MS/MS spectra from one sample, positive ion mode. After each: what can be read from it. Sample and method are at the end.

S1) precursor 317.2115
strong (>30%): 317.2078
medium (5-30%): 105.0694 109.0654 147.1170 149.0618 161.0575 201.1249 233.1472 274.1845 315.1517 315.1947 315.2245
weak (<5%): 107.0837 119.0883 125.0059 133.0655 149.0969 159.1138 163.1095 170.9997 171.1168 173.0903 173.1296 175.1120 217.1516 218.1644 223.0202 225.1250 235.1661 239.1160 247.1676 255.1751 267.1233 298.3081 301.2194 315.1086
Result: Best ion formula, uncertain: C20H29O3+. tR 6.9 min.

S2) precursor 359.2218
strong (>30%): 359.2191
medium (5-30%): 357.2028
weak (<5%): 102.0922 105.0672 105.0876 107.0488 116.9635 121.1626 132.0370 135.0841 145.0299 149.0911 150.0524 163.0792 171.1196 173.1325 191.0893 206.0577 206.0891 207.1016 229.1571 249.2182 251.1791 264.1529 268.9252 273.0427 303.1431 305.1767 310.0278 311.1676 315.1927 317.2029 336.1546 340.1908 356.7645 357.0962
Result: Best ion formula, uncertain: C20H32NaO4+. Another ion of the same compound would help confirm this. tR 7.0 min.

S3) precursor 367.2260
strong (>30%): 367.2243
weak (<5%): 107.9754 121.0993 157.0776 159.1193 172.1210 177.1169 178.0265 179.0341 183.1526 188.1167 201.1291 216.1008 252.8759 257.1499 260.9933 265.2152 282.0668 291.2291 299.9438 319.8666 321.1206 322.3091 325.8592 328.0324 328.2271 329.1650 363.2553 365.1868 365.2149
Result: Best ion formula, uncertain: C22H32NaO3+. Another ion of the same compound would help confirm this. tR 7.4 min.

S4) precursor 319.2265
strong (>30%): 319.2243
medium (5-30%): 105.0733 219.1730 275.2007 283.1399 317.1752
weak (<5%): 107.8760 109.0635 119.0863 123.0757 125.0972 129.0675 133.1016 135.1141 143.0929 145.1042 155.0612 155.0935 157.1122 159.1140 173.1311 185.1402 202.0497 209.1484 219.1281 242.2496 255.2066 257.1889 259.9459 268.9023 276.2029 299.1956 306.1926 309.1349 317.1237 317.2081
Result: Ion formula C20H31O3+; adduct and structure open. tR 7.5 min.

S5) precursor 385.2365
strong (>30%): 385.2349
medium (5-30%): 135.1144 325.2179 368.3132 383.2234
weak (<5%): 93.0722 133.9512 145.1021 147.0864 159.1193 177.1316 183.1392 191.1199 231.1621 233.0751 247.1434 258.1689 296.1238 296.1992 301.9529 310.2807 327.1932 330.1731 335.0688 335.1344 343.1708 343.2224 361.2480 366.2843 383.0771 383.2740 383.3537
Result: Best ion formula, uncertain: C22H34NaO4+. A better scan would help confirm this. tR 7.8 min.

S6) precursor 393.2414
strong (>30%): 393.2397 [C24H34NaO3+ (precursor)]
medium (5-30%): 316.2012 317.2022
weak (<5%): 123.0368 149.0213 150.0287 152.0855 191.0159 195.1440 203.1383 [C12H20NaO+ (loss of C12H14O2)] 233.1486 [C13H22NaO2+ (loss of C11H12O)] 243.9261 245.1179 [C15H17O3+ (loss of C9H17Na)] 259.1275 [C14H20NaO3+ (loss of C10H14)] 267.0226 301.2487 311.0987 317.0585 318.2679 328.9313 333.1710 345.8124 346.2270 358.2785 365.3071 376.1211 390.1835 391.1589 391.2799
Result: Best ion formula, uncertain: C24H34NaO3+. Another ion of the same compound would help confirm this. tR 7.9 min.

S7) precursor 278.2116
strong (>30%): 151.0634 278.2110 [C17H28NO2+ (precursor)]
medium (5-30%): 134.0643 150.0544 [C8H8NO2+ (loss of C9H20)] 152.0650 166.0866 [C9H12NO2+ (loss of C8H16)]
weak (<5%): 56.9983 [C2HO2+] 108.0770 122.0980 [C8H12N+ (loss of C9H16O2)] 125.0777 135.0609 167.0913 179.9703 183.9132 191.1038 195.9156 213.9158 233.0725 235.1673 [C15H23O2+ (loss of C2H5N)] 260.0624 261.2190 276.1202
Result: Tentatively 2-Ethylhexyl 4-(dimethylamino)benzoate, CCCCC(CC)COC(=O)c1ccc(N(C)C)cc1 or a related isomer (C17H27NO2, [M+H]+). A better scan would help confirm this. tR 8.0 min.
Structure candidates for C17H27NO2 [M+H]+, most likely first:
2-Ethylhexyl 4-(dimethylamino)benzoate, CCCCC(CC)COC(=O)c1ccc(N(C)C)cc1 27%
Terbucarb, CNC(=O)Oc1c(C(C)(C)C)cc(C)cc1C(C)(C)C 3%
octyl 4-(dimethylamino)benzoate, CCCCCCCCOC(=O)c1ccc(N(C)C)cc1 3%
none of these 67%

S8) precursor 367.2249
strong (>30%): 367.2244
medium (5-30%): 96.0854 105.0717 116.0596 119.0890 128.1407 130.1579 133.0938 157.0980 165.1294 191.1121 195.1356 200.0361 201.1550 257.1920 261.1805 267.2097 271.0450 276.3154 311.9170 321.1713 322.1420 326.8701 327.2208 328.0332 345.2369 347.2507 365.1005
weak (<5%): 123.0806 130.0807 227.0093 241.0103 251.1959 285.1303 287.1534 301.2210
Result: Best ion formula, uncertain: C22H32NaO3+. Another ion of the same compound would help confirm this. tR 8.0 min.

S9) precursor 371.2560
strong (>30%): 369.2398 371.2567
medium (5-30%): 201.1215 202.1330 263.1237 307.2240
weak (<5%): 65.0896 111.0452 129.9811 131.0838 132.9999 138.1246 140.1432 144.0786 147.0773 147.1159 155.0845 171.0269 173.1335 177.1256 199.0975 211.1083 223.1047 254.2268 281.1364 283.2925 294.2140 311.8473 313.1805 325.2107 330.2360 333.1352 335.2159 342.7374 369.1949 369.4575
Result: Best ion formula, uncertain: C24H35O3+. A better scan would help confirm this. tR 8.0 min.

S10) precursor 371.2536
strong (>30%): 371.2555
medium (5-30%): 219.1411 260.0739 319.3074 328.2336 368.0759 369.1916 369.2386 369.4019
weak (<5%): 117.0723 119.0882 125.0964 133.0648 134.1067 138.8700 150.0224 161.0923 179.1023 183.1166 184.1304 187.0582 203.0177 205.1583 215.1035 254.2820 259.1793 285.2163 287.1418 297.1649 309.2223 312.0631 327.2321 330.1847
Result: Best ion formula, uncertain: C22H36NaO3+. Another ion of the same compound would help confirm this. tR 8.6 min.

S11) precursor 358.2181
strong (>30%): 326.1943 [C21H28NS+ (loss of CH4O)] 358.2203 [C22H32NOS+ (precursor)]
medium (5-30%): 152.0532 [C8H10NS+] 164.0526 [C9H10NS+ (loss of C13H22O)] 178.0694 [C10H12NS+ (loss of C12H20O)] 179.0737 258.1317 [C16H20NS+ (loss of C6H12O)] 327.1977
weak (<5%): 91.0542 118.0662 131.0860 [C10H11+] 132.0914 137.0315 150.0357 151.0446 153.0580 154.0691 [C8H12NS+] 163.0423 166.0663 [C12H8N+ (loss of C10H24OS)] 173.1319 190.0692 [C11H12NS+ (loss of C11H20O)] 191.0781 202.0704 204.0838 [C12H14NS+ (loss of C10H18O)] 206.0988 218.1004 [C13H16NS+ (loss of C9H16O)] 220.1160 230.1000 [C14H16NS+ (loss of C8H16O)] 232.1172 244.1147 [C15H18NS+ (loss of C7H14O)] 245.1220 270.1315 272.1452 [C17H22NS+ (loss of C5H10O)] 274.1663 328.1940 329.1963
Result: Likely formula C22H31NOS ([M+H]+, ion C22H32NOS+). tR 8.8 min.
Structure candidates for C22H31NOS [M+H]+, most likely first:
C=CCC(CCC=CC=CCCC=Cc1csc(C2CC2C)n1)OC (in silico) 11%
C=CCC(O)CCC(C)=CC=CCCC=Cc1csc(C2CC2C)n1 10%
none of these 79%

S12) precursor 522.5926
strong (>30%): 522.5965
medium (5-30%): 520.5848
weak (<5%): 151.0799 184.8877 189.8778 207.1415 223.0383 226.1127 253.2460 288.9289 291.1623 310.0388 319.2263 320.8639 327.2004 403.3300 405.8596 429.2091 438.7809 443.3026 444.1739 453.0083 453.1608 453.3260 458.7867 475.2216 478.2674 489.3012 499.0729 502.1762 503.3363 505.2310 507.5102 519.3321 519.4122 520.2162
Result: Best ion formula, uncertain: C36H76N+. A better scan would help confirm this. tR 8.9 min.

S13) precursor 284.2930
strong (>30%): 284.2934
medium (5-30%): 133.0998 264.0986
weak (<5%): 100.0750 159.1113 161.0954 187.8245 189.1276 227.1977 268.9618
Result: Best ion formula, uncertain: C18H38NO+. A better scan would help confirm this. tR 9.0 min.

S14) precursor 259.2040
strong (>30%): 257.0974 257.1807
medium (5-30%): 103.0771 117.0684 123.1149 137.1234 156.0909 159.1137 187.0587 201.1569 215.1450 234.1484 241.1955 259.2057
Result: Best ion formula, uncertain: C18H27O+. A better scan would help confirm this. Some main peaks are unassigned, so the spectrum may be mixed. tR 9.1 min.

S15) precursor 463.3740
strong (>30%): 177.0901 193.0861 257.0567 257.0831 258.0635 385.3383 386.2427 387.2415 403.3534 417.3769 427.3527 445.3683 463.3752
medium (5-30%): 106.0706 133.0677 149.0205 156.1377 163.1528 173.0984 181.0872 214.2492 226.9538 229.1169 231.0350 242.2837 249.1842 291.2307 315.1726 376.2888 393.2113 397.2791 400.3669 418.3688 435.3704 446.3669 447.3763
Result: Best ion formula, uncertain: C29H51O4+. A better scan would help confirm this. Some main peaks are unassigned, so the spectrum may be mixed. tR 9.2 min.

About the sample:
Organism: Cyanobacteria
Instrument: maXis
Preparation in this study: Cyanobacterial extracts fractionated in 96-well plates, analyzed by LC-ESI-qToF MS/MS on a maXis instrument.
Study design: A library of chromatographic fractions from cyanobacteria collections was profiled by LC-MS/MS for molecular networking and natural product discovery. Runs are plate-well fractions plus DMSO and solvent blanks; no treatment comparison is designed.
Method: LC-ESI-qToF MS/MS, maXis
Project: Cyanobacteria
Accession: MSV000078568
